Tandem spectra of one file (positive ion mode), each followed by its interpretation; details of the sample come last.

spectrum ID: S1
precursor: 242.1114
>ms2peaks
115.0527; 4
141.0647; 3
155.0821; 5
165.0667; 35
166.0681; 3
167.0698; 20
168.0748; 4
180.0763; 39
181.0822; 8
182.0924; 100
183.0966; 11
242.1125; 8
Losses from the precursor: C2H4O2 to 182.0924. Tentative formulas, best first: C10H16N3O4+ 0.60. If right, neutral C10H15N3O4, [M+H]+. If C10H16N3O4+: assigned ions: 182.0924 C8H12N3O2+, 180.0763 C8H10N3O2+, 167.0698 C9H11O3+, 165.0667 C8H9N2O2+, 155.0821 C7H11N2O2+, 115.0527 C9H7+. Eluted at 4.9 min.

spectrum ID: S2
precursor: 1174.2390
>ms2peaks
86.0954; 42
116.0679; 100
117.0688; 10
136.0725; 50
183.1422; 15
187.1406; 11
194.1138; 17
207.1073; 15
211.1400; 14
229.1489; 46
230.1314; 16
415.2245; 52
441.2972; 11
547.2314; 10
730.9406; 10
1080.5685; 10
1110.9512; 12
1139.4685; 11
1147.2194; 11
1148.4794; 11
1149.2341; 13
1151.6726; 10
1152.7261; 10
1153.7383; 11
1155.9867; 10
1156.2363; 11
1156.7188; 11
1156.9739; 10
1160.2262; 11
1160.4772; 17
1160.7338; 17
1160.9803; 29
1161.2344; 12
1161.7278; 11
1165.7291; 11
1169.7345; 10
Losses from the precursor: H2O to 1156.2363. By mass alone: 86.0954 C5H12N+. Commonly read as 86.0954 (leucine or isoleucine immonium), though other structures fit. Eluted at 5.1 min.

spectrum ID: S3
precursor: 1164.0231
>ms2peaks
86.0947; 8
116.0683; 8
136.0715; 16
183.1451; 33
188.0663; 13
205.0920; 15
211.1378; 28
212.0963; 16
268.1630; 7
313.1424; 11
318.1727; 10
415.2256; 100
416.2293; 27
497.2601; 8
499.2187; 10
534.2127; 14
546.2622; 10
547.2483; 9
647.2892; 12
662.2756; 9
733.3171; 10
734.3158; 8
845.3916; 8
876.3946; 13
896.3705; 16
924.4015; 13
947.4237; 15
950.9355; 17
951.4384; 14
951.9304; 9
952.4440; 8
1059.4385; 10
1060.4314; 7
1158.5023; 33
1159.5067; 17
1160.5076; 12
By mass alone: 116.0683 C5H10NO2+, 86.0947 C5H12N+. Eluted at 5.1 min.

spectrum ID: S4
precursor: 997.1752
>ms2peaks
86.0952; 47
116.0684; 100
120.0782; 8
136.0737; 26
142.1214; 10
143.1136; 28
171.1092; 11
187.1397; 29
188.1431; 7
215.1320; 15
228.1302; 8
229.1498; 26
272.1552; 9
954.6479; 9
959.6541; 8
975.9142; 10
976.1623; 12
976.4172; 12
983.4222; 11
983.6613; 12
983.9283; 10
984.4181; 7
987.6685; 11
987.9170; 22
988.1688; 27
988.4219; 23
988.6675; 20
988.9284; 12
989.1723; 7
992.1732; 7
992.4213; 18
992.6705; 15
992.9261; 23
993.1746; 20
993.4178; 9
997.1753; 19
By mass alone: 116.0684 C5H10NO2+, 86.0952 C5H12N+. Commonly read as 86.0952 (leucine or isoleucine immonium), though other structures fit. Eluted at 5.2 min.

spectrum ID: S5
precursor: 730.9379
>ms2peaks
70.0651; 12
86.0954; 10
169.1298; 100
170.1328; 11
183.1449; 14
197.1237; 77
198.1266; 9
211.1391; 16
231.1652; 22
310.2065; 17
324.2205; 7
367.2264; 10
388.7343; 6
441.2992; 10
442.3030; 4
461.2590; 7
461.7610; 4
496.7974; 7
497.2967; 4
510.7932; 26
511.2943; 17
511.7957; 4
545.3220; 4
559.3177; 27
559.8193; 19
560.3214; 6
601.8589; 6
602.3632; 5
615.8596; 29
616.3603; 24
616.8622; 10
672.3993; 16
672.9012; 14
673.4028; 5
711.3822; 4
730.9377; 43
By mass alone: 86.0954 C5H12N+, 70.0651 C4H8N+. Eluted at 4.9 min.

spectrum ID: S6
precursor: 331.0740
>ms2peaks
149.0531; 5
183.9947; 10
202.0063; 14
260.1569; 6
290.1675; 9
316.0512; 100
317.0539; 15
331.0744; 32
Tentative formulas, best first: C16H15N2O4S+ 0.12. Eluted at 5.2 min.

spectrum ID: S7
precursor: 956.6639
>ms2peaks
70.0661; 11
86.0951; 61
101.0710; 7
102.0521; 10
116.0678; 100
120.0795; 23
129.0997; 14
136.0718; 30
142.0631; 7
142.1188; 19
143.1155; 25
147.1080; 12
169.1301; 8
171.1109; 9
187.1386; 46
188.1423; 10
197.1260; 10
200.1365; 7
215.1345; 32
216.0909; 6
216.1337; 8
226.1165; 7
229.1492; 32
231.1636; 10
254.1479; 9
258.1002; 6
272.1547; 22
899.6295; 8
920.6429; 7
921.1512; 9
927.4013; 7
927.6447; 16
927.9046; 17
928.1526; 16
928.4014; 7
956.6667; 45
By mass alone: 101.0710 C4H9N2O+, 86.0951 C5H12N+, 70.0661 C4H8N+. Commonly read as 86.0951 (leucine or isoleucine immonium), though other structures fit. Eluted at 5.2 min.

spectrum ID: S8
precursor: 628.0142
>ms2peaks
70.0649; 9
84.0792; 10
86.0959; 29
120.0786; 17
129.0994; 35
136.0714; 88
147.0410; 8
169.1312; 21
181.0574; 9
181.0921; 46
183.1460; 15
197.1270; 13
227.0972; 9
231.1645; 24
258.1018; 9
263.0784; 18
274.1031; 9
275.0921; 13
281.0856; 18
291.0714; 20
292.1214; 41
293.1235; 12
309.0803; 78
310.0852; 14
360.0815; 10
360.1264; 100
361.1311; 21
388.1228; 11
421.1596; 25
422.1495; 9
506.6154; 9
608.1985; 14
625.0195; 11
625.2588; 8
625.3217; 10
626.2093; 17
By mass alone: 86.0959 C5H12N+, 84.0792 C5H10N+, 70.0649 C4H8N+. Commonly read as 86.0959 (leucine or isoleucine immonium), though other structures fit. Eluted at 4.9 min.

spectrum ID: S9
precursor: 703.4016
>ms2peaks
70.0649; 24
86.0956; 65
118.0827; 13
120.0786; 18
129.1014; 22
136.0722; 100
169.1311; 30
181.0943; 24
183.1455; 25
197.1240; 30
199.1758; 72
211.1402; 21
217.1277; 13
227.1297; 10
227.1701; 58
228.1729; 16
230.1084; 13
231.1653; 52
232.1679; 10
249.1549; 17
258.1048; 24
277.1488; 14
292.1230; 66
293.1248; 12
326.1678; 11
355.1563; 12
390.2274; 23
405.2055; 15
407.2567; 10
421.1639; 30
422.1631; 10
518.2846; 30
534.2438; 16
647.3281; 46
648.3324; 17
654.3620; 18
By mass alone: 86.0956 C5H12N+, 70.0649 C4H8N+. Commonly read as 86.0956 (leucine or isoleucine immonium), 70.0649 (proline immonium), though other structures fit. Eluted at 5.1 min.

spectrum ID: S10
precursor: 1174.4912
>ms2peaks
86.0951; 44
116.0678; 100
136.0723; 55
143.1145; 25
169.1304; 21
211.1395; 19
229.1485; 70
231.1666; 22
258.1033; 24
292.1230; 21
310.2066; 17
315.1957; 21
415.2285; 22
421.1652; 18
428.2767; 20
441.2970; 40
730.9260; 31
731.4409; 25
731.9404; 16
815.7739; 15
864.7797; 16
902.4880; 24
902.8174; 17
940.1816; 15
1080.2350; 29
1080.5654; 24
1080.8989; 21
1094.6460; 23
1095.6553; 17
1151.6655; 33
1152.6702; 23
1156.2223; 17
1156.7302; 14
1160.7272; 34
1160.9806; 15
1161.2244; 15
By mass alone: 86.0951 C5H12N+. Commonly read as 86.0951 (leucine or isoleucine immonium), though other structures fit. Eluted at 5.1 min.

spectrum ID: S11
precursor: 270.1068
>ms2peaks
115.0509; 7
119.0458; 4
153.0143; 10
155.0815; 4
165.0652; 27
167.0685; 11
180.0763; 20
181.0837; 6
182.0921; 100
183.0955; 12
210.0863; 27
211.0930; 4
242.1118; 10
Losses from the precursor: CO to 242.1118, C2H4O2 to 210.0863. Tentative formulas, best first: C11H16N3O5+ 0.49. Eluted at 4.9 min.

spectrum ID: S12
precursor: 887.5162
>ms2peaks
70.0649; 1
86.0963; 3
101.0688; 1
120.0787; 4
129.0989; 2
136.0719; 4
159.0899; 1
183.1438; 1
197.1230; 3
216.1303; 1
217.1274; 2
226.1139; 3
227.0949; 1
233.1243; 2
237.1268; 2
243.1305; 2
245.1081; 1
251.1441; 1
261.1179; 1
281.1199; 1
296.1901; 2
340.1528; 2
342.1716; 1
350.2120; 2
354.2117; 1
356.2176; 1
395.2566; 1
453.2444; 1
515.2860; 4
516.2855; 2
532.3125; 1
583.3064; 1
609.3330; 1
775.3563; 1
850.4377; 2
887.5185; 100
By mass alone: 101.0688 C4H9N2O+, 86.0963 C5H12N+, 70.0649 C4H8N+. Commonly read as 86.0963 (leucine or isoleucine immonium), 70.0649 (proline immonium), though other structures fit. Eluted at 5.0 min.

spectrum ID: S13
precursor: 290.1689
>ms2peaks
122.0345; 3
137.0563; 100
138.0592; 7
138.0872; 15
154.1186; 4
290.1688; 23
Tentative formulas, best first: C12H24N3O5+ 0.22. Eluted at 5.2 min.

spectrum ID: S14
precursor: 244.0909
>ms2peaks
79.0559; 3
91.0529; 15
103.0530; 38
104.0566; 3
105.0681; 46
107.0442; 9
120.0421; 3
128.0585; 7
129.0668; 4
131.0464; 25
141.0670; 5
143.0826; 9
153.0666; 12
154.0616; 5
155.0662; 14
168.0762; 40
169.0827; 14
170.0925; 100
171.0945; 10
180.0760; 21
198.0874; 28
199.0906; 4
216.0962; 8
Losses from the precursor: CH2O2 to 198.0874, CH2O2 + H2O to 180.0760, C2H2O3 to 170.0925. Tentative formulas, best first: C9H14N3O5+ 0.83. If right, neutral C9H13N3O5, [M+H]+. If C9H14N3O5+: assigned ions: 216.0962 C8H14N3O4+, 198.0874 C8H12N3O3+, 180.0760 C8H10N3O2+, 170.0925 C7H12N3O2+, 168.0762 C7H10N3O2+, 155.0662 C3H11N2O5+, 153.0666 C7H9N2O2+, 107.0442 C2H7N2O3+, 105.0681 C8H9+, 103.0530 C8H7+, 91.0529 C7H7+. Eluted at 5.0 min.

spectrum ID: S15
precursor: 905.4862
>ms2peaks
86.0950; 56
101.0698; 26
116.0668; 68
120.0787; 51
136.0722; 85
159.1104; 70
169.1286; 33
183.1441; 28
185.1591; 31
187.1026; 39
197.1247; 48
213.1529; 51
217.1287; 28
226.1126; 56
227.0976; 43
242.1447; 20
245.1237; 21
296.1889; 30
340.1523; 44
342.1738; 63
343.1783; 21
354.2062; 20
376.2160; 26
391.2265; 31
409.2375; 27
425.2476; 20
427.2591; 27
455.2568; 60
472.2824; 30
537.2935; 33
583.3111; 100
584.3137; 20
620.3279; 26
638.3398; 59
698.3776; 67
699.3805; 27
By mass alone: 101.0698 C4H9N2O+, 86.0950 C5H12N+. Commonly read as 86.0950 (leucine or isoleucine immonium), though other structures fit. Eluted at 5.2 min.

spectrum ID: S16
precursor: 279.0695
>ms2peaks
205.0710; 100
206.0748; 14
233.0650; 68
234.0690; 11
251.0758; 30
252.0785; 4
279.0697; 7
Losses from the precursor: CO to 251.0758, CH2O2 to 233.0650, C2H2O3 to 205.0710. Eluted at 5.1 min.

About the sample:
Source given for the study: food metagenome
MS platform: maXis
Preparation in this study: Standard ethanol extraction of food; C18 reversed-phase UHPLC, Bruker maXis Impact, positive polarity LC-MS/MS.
Material: Peanut_butter
Extract: ethanol
Method: C18 RP-UHPLC, maXis Impact, positive LC-MS/MS
Dataset: GFOP - Food - Plate13 complex
Keywords: Global FoodOmics, GFOP, food, complex foods, metabolome, microbiome
